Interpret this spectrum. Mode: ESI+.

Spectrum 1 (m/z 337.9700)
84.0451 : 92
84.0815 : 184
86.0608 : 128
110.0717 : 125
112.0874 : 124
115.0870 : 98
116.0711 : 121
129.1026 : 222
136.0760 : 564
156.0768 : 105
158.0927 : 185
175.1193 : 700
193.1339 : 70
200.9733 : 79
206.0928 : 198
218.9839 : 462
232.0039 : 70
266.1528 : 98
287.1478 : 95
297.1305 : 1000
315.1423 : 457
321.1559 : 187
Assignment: Small ions: 136.0760 C8H10NO+, 129.1026 C6H13N2O+, 116.0711 C5H10NO2+, 115.0870 C5H11N2O+, 112.0874 C5H10N3+, 110.0717 C5H8N3+, 86.0608 C4H8NO+, 84.0815 C5H10N+, 84.0451 C4H6NO+. Often a marker: 136.0760 (tyrosine immonium), 84.0815 (lysine or pipecolate immonium); isomers are possible. RT = 38 s

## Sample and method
Species: Alteromonas
Acquired on: Q Exactive
Sample metadata: medium: iron-free medium; genotype: wild type; extract: PPL SPE, not acidified
Title: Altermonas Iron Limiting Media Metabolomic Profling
Tags: Altermonas, Petrobactin, Siderophores, Metabolomics
